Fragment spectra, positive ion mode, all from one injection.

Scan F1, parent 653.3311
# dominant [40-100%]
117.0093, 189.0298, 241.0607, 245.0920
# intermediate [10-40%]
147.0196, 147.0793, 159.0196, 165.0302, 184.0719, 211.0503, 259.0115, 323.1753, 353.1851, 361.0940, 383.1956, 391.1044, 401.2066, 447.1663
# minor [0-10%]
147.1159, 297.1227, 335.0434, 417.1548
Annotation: Best ion formula, uncertain: C34H55O8P2+. Observed at 34.6 min.
Peak formulas, by exact mass: 447.1663 = C20H33O7P2+; 417.1548 = C19H31O6P2+; 391.1044 = C16H25O7P2+; 383.1956 = C20H32O5P+; 361.0940 = C15H23O6P2+; 353.1851 = C19H30O4P+; 323.1753 = C18H28O3P+; 297.1227 = C15H22O4P+; 259.0115 = C6H13O7P2+; 245.0920 = C11H18O4P+; 241.0607 = C11H14O4P+; 211.0503 = C10H12O3P+; 189.0298 = C7H10O4P+; 184.0719 = C9H12O4+•; 165.0302 = C5H10O4P+; 159.0196 = C6H8O3P+; 147.1159 = C11H15+; 147.0793 = C10H11O+; 147.0196 = C5H8O3P+

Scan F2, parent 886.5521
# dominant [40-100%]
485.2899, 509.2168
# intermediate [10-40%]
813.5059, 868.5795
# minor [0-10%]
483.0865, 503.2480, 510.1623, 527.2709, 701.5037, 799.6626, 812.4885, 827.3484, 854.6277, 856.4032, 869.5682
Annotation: Best ion formula, uncertain: C50H81NO10P+. Another ion of the same compound would help confirm this. Observed at 34.7 min.

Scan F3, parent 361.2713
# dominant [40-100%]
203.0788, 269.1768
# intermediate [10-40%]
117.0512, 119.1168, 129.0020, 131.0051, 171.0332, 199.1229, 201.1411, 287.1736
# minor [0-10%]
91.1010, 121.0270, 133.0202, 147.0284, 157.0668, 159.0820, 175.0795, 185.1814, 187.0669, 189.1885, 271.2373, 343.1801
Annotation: Ion formula C23H37O3+; adduct and structure open. This scan alone may not settle the call. Some main peaks are unassigned, so the spectrum may be mixed. Observed at 34.7 min.

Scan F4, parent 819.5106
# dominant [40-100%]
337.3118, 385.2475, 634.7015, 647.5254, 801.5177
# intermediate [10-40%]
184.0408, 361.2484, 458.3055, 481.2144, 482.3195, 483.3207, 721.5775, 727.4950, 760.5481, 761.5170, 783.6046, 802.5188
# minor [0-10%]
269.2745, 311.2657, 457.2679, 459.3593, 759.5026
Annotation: Best ion formula, uncertain: C46H76O10P+. Another ion of the same compound would help confirm this. Observed at 34.7 min.

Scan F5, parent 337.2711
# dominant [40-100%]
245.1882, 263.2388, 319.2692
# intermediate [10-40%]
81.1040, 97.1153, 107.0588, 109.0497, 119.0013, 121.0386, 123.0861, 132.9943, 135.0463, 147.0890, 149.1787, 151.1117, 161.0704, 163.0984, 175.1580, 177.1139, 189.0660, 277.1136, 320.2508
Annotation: Best ion formula, uncertain: C21H37O3+. Some main peaks are unassigned, so the spectrum may be mixed. Observed at 34.7 min.

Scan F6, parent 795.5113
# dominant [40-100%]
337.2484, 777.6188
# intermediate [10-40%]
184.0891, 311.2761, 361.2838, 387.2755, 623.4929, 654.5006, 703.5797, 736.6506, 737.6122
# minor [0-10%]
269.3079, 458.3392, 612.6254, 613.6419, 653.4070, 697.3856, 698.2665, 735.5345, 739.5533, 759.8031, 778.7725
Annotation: Best ion formula, uncertain: C44H76O10P+. Observed at 34.8 min.

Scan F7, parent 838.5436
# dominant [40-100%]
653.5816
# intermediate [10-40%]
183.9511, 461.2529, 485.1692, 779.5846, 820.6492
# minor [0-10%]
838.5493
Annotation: Best ion formula, uncertain: C46H79NO10P+. The selected precursor is its M+2 isotope peak. Observed at 34.9 min.

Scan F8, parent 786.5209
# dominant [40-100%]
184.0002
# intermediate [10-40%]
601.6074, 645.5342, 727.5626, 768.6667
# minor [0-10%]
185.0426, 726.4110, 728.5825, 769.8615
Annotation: Best ion formula, uncertain: C42H77NO10P+. Observed at 35.0 min.
Peak formulas, by exact mass: 645.5342 = C41H74O3P+ loss of CH3NO7; 185.0426 = C8H9O5+; 184.0002 = C3H7NO6P+

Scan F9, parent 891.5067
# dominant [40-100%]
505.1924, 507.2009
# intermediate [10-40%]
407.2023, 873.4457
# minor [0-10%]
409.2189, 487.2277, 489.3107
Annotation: C50H77NaO10P+; most likely C50H77O10P as [M+Na]+. No structure assigned. Class: Glycerophospholipids. This scan alone may not settle the call. Observed at 35.2 min.
Peak formulas, by exact mass: 505.1924 = C24H35NaO8P+

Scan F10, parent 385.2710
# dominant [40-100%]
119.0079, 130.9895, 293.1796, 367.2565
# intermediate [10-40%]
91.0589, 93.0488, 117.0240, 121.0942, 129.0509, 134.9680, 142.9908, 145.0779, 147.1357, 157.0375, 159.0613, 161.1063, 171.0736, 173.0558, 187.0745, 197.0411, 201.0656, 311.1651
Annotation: Ion formula C25H37O3+; adduct and structure open. This scan alone may not settle the call. Some main peaks are unassigned, so the spectrum may be mixed. Observed at 35.3 min.

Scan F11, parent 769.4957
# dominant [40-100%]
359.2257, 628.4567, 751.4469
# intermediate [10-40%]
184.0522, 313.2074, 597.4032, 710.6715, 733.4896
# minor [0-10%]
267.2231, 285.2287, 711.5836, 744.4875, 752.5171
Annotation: Best ion formula, uncertain: C42H74O10P+. This scan alone may not settle the call. Some main peaks are unassigned, so the spectrum may be mixed. Observed at 35.3 min.

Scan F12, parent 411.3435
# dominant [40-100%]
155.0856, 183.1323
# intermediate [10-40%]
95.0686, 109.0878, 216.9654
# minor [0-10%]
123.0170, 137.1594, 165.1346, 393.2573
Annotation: Ion formula C25H47O4+; adduct and structure open. This scan alone may not settle the call. Some main peaks are unassigned, so the spectrum may be mixed. Observed at 35.5 min.

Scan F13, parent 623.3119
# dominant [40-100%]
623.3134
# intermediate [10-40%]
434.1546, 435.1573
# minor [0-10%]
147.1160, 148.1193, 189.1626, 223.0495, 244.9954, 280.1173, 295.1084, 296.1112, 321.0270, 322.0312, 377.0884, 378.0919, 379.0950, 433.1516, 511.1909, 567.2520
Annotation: Best ion formula, uncertain: C33H51O7P2+. The selected precursor is its M+2 isotope peak. Observed at 35.6 min.

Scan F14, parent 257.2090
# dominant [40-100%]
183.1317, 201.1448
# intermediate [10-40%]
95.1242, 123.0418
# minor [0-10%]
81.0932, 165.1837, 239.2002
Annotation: Best ion formula, uncertain: C15H29O3+. Some main peaks are unassigned, so the spectrum may be mixed. Observed at 35.7 min.

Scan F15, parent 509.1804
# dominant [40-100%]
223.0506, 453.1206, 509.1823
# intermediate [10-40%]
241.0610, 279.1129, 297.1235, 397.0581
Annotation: Likely metal adduct ion. Observed at 35.8 min.

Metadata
Sample origin: Mus musculus
Preparation in this study: Modified Folch chloroform-methanol-water extraction; lipid layer in methanol; nanoUPLC HSS T3 column, 90 min gradient; Velos Orbitrap, HCD and CID, positive mode.
Study design: Lipidomics of mouse lungs during normal postnatal development, comparing post-natal day 7, day 14 and adult animals. Lipid fractions from a modified Folch extraction were analysed by LC-MS/MS.
Material: lung
Method: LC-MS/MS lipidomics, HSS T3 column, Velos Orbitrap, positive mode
Strain: C57BL/6J
Title: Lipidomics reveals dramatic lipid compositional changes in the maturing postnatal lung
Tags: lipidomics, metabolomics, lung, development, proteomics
